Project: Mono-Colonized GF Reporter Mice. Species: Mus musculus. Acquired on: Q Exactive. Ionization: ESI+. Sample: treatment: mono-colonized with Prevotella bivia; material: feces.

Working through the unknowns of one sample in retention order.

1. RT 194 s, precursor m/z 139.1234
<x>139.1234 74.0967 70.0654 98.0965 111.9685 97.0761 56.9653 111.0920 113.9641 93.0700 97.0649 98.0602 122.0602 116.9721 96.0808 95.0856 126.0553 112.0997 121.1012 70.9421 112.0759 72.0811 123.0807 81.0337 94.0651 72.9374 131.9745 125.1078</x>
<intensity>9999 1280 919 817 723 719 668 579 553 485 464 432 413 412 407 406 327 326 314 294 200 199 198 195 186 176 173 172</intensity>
<ion>"precursor" "C4H12N+ (loss of C4H3N)" "C4H8N+ (loss of C4H7N)" "C6H12N+ (loss of C2H3N)" "" "C5H9N2+ (loss of C3H6)" "" "C6H11N2+ (loss of C2H4)" "" "C7H9+ (loss of CH6N2)" "" "" "" "" "C6H10N+ (loss of C2H5N)" "C7H11+ (loss of CH4N2)" "" "" "" "" "" "C4H10N+ (loss of C4H5N)" "" "" "C6H8N+ (loss of C2H7N)" "" "" "C7H13N2+ (loss of CH2)"</ion>
Annotation?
Tentative composition C8H15N2+. The call may need more than this one scan. (p = 0.70)

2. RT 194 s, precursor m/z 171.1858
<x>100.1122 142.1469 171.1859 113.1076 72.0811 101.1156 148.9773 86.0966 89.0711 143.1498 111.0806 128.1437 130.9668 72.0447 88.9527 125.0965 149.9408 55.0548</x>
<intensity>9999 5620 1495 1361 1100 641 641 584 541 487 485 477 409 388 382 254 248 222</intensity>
<ion>"C6H14N+ (loss of C4H9N)" "" "precursor" "C6H13N2+ (loss of C4H10)" "C4H10N+ (loss of C6H13N)" "" "" "C5H12N+ (loss of C5H11N)" "" "" "" "C8H18N+ (loss of C2H5N)" "" "" "" "" "" ""</ion>
Identity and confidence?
Ion C10H23N2+, likely [M+H]+ of C10H22N2; structure open. (p = 0.89).
Chance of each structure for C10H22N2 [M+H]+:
  N,N,N',N'-tetraethylethene-1,2-diamine, CCN(C=CN(CC)CC)CC (0.17)
  not listed (0.83)

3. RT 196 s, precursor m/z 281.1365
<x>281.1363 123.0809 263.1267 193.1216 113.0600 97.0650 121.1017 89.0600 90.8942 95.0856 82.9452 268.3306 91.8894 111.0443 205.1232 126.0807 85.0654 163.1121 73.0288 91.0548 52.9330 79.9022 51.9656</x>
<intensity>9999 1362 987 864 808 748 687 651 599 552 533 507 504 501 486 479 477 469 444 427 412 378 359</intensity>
<ion>"precursor" "C8H11O+" "C13H20NaO4+ (loss of H2O)" "" "C6H9O2+" "C6H9O+" "C9H13+" "C4H9O2+" "" "C7H11+" "" "" "" "C6H7O2+" "C13H17O2+ (loss of H5NaO3)" "" "C5H9O+" "C11H15O+" "C3H5O2+" "C7H7+" "" "" ""</ion>
Which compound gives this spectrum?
Tentative composition C13H22NaO5+. This scan alone may not settle the call. (p = 0.69)

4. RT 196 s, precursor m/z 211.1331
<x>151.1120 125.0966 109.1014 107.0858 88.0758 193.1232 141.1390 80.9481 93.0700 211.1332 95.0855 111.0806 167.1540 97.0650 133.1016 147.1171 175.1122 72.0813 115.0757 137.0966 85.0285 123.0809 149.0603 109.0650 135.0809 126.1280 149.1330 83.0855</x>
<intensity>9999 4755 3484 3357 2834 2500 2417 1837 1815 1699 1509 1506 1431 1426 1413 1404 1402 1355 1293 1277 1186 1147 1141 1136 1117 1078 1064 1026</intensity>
<ion>"C10H15O+ (loss of C2H4O2)" "C8H13O+ (loss of C4H6O2)" "C8H13+" "C8H11+" "" "C12H17O2+ (loss of H2O)" "" "" "C7H9+" "precursor" "C7H11+" "C7H11O+" "" "C6H9O+" "C10H13+ (loss of C2H6O3)" "C11H15+ (loss of CH2O2 + H2O)" "C12H15O+ (loss of 2 H2O)" "" "C6H11O2+ (loss of C6H8O)" "C9H13O+ (loss of C3H6O2)" "C4H5O2+" "C8H11O+ (loss of C4H8O2)" "C9H9O2+ (loss of C3H10O)" "C7H9O+" "C9H11O+ (loss of C3H8O2)" "" "C11H17+ (loss of CH2O3)" "C6H11+"</ion>
What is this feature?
Ion C12H19O3+, likely [M+H]+ of C12H18O3; structure open. (p = 0.84)

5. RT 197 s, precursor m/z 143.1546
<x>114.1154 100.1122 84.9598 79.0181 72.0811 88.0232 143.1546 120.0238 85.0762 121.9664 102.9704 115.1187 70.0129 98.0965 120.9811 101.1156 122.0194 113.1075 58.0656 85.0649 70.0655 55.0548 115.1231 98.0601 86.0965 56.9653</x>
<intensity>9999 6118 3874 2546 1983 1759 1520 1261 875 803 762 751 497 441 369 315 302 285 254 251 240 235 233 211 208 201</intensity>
<ion>"" "C6H14N+ (loss of C2H5N)" "" "" "C4H10N+ (loss of C4H9N)" "" "precursor" "" "C4H9N2+ (loss of C4H10)" "" "" "" "" "C6H12N+ (loss of C2H7N)" "" "" "" "" "" "" "" "" "" "" "" ""</ion>
Annotation?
Ion C8H19N2+, likely [M+H]+ of C8H18N2; structure open. (p = 0.74)

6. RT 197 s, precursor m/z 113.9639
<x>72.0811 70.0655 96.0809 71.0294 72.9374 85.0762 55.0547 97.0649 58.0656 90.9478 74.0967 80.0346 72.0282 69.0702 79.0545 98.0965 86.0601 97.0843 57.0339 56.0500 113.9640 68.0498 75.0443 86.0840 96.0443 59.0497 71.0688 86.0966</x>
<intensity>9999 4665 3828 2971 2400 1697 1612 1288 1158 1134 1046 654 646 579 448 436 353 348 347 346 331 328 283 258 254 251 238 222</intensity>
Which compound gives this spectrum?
No formula scored well. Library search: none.

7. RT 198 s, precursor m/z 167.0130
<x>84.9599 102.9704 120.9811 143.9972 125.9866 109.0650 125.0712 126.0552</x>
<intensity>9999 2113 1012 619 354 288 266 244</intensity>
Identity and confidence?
Reads as inorganic or metal-containing ion. (p = 0.80)

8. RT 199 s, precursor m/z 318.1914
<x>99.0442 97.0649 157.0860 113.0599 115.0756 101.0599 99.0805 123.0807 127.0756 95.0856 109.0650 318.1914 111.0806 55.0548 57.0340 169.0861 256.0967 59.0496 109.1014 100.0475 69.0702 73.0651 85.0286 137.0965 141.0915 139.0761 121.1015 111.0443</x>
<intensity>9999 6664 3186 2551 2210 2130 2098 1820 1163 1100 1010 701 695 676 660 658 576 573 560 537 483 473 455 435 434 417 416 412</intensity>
<ion>"C5H7O2+" "C6H9O+" "C8H13O3+" "C6H9O2+" "C6H11O2+" "C5H9O2+" "C6H11O+" "C8H11O+" "C7H11O2+" "C7H11+" "C7H9O+" "precursor" "C7H11O+" "C4H7+" "C3H5O+" "C9H13O3+" "" "C3H7O+" "C8H13+" "" "C5H9+" "C4H9O+" "C4H5O2+" "C9H13O+" "C8H13O2+" "C8H11O2+" "C9H13+" "C6H7O2+"</ion>
Which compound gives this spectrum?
Ion C15H28NO6+, likely [M+NH4]+ of C15H24O6; structure open. (p = 0.87).
Chance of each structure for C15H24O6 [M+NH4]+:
  CC=COC1C(C2COC(C)(C)O2)OC2OC(C)(C)OC21 (0.11)
  not listed (0.89)

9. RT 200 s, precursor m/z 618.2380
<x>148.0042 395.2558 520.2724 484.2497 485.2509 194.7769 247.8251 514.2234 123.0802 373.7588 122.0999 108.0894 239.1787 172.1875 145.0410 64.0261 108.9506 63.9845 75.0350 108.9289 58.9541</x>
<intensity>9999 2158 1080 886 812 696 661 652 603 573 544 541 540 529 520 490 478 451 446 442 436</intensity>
<ion>"C2H7NNaO3S+" "" "C26H43NNaO6S+ (loss of H2O4S)" "" "" "" "" "" "C8H11O+" "" "" "" "" "" "" "" "" "" "" "" ""</ion>
What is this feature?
Ion C26H45NNaO10S2+, likely [M+Na]+ of C26H45NO10S2; structure open. Class: Steroids and steroid derivatives. (p = 0.84).
Chance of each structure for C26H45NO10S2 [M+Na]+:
  CC(CCC(=O)NCCS(=O)(=O)O)C1CCC2C3C(OS(=O)(=O)O)CC4CC(O)CCC4(C)C3CC(O)C12C (0.29)
  3-Sulfocholyltaurine, CC(CCC(=O)NCCS(=O)(=O)O)C1CCC2C3C(O)CC4CC(OS(=O)(=O)O)CCC4(C)C3CC(O)C12C (0.19)
  CC(CCC(=O)NCCS(=O)(=O)O)C1CCC2C3C(OS(=O)(=O)O)C(O)C4CC(O)CCC4(C)C3CCC12C (0.06)
  not listed (0.46)

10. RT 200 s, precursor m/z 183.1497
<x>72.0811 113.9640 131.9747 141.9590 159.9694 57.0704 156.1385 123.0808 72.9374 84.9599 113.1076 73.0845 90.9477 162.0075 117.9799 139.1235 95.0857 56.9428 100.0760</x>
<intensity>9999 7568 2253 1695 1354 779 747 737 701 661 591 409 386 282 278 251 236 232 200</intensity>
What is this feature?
Ion C10H19N2O+, likely [M+H]+ of C10H18N2O; structure open. Much of the strong signal is not assigned to this ion.

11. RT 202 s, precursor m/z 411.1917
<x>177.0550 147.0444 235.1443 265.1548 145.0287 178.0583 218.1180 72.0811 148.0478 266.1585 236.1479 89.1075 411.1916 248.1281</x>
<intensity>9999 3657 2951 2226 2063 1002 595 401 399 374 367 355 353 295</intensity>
<ion>"C10H9O3+ feruloyl acylium" "C9H7O2+ coumaroyl acylium" "C13H19N2O2+ (piece *NCCCCNC(=O)C=Cc1ccc(O)cc1)" "C14H21N2O3+" "C9H5O2+" "" "C13H16NO2+ (piece *CCCCNC(=O)C=Cc1ccc(O)cc1)" "C4H10N+" "" "" "" "" "precursor" ""</ion>
What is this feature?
Likely COc1cc(C=CC(=O)NCCCCNC(=O)C=Cc2ccc(O)cc2)ccc1O (C23H26N2O5, [M+H]+). Class: Cinnamic acids and derivatives. (p = 0.72).
Chance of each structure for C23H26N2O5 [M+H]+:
  COc1cc(C=CC(=O)NCCCCNC(=O)C=Cc2ccc(O)cc2)ccc1O (0.72)
  Coumaroyl feruloylputrescine, COc1cc(C=CC(=O)N(CCCCN)C(=O)C=Cc2ccc(O)cc2)ccc1O (0.04)
  not listed (0.24)

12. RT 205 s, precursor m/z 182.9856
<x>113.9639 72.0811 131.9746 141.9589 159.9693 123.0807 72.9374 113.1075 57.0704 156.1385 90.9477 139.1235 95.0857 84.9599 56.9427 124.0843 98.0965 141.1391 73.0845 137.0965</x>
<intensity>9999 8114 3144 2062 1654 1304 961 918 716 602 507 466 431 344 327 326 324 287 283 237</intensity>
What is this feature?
Reads as iron adduct ion (FeC5H7N2O2+). (p = 0.82)

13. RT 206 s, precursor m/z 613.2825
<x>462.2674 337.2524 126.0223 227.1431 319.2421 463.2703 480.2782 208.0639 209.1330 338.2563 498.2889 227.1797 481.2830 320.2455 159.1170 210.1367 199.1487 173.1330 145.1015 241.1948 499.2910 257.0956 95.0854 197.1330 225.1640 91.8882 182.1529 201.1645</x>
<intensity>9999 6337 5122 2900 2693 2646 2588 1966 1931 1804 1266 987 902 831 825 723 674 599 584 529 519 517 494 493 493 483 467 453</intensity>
<ion>"" "" "C2H8NO3S+" "C16H19O+" "" "" "" "C7H14NO4S+" "" "" "" "C17H23+" "" "" "C12H15+" "" "C15H19+" "C13H17+" "C11H13+" "C18H25+" "" "" "C7H11+" "C15H17+" "C17H21+" "" "" "C15H21+"</ion>
Annotation?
Tentatively 3-Sulfocholyltaurine, CC(CCC(=O)NCCS(=O)(=O)O)C1CCC2C3C(O)CC4CC(OS(=O)(=O)O)CCC4(C)C3CC(O)C12C or a related isomer (C26H45NO10S2, [M+NH4]+). Class: Steroids and steroid derivatives. (p = 0.52).
Chance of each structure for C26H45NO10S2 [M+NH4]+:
  3-Sulfocholyltaurine, CC(CCC(=O)NCCS(=O)(=O)O)C1CCC2C3C(O)CC4CC(OS(=O)(=O)O)CCC4(C)C3CC(O)C12C (0.28)
  CC(CCC(=O)NCCS(=O)(=O)O)C1CCC2C3C(OS(=O)(=O)O)CC4CC(O)CCC4(C)C3CC(O)C12C (0.14)
  CC(CCC(=O)NCCS(=O)(=O)O)C1CCC2C3C(O)CC4CC(O)CCC4(C)C3CC(OS(=O)(=O)O)C12C (in silico) (0.03)
  not listed (0.55)

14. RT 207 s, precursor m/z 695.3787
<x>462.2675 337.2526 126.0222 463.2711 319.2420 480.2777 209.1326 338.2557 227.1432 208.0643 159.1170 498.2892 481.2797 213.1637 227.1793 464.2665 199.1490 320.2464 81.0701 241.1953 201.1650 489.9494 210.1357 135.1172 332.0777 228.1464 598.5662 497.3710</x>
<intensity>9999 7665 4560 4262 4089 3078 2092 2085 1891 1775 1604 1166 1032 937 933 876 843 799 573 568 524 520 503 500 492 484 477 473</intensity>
<ion>"" "" "C2H8NO3S+" "" "" "" "" "" "C16H19O+" "C7H14NO4S+" "C12H15+" "C26H44NO6S+" "" "C16H21+" "C17H23+" "C22H42NO7S+" "C15H19+" "" "C6H9+" "C18H25+" "C15H21+" "" "" "C10H15+" "C16H14NO7+" "" "" "C25H53O9+"</ion>
Best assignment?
Ion formula C32H59N2O12S+; adduct and structure open. (p = 0.93)

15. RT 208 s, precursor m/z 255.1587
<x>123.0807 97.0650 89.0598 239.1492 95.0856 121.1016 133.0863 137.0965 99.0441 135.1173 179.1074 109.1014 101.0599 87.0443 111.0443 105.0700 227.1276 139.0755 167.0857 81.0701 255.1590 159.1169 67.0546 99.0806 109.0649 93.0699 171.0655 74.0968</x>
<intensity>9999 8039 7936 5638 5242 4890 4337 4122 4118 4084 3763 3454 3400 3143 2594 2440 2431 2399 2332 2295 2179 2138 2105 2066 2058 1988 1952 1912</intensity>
<ion>"C8H11O+" "C6H9O+" "" "" "C7H11+" "C9H13+" "" "C9H13O+" "C5H7O2+" "C10H15+" "C11H15O2+ (loss of C3H8O2)" "C8H13+" "C5H9O2+" "C4H7O2+" "C6H7O2+" "C8H9+" "C12H19O4+ (loss of C2H4)" "C8H11O2+" "C13H11+ (loss of CH12O4)" "C6H9+" "precursor" "C12H15+ (loss of C2H8O4)" "C5H7+" "C6H11O+" "C7H9O+" "C7H9+" "C8H11O4+ (loss of C6H12)" ""</ion>
Which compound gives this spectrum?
Tentative composition C14H23O4+. (p = 0.51)

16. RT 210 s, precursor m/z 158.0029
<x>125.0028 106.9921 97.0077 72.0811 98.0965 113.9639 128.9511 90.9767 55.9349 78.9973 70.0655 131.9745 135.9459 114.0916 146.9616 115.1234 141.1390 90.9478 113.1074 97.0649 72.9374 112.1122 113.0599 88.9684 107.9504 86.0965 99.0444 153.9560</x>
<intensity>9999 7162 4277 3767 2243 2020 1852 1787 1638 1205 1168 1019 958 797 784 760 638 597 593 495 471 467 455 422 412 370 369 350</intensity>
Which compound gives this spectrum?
No formula scored well. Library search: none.

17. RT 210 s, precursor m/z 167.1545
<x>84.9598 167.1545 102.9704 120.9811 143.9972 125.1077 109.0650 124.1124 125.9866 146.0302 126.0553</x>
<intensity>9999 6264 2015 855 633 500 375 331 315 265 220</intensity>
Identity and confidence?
Tentative composition C10H19N2+. The call may need more than this one scan. Much of the strong signal is not assigned to this ion.

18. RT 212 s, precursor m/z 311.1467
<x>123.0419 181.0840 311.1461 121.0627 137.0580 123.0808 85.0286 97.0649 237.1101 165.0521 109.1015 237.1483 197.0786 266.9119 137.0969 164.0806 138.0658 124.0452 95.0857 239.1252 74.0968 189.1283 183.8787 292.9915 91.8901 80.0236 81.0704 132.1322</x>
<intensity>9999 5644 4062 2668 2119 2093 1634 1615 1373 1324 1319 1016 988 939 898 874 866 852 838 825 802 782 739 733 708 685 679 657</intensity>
<ion>"C5H8NaO2+" "C8H14NaO3+" "precursor" "C6H10NaO+" "C6H10NaO2+" "C8H11O+" "C4H5O2+" "C6H9O+" "C11H18NaO4+ (loss of C3H6O2)" "C7H10NaO3+" "C8H13+" "C14H21O3+ (loss of H3NaO3)" "C8H14NaO4+" "" "C9H13O+" "" "" "" "C7H11+" "C11H20NaO4+ (loss of C3H4O2)" "" "C13H17O+" "" "" "" "" "C6H9+" ""</ion>
Best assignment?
Tentative composition C14H24NaO6+. Another ion of the same compound would help confirm this. (p = 0.69)

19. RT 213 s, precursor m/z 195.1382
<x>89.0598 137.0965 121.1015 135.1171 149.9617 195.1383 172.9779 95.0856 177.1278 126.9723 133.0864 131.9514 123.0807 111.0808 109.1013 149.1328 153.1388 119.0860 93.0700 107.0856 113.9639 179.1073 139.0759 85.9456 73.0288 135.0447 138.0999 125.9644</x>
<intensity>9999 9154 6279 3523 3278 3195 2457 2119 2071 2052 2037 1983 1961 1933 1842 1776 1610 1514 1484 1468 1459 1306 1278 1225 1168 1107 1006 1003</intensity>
<ion>"" "C9H13O+ (loss of C3H6O)" "C9H13+ (loss of C3H6O2)" "C10H15+ (loss of C2H4O2)" "" "precursor" "" "C7H11+" "C12H17O+ (loss of H2O)" "" "" "" "C8H11O+ (loss of C4H8O)" "C7H11O+ (loss of C5H8O)" "C8H13+ (loss of C4H6O2)" "C11H17+ (loss of CH2O2)" "" "C9H11+ (loss of C3H8O2)" "C7H9+" "C8H11+ (loss of C4H8O2)" "" "C11H15O2+ (loss of CH4)" "C8H11O2+ (loss of C4H8)" "" "C3H5O2+" "" "" ""</ion>
Identity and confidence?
Ion formula C12H19O2+; adduct and structure open. This scan alone may not settle the call. (p = 0.98)
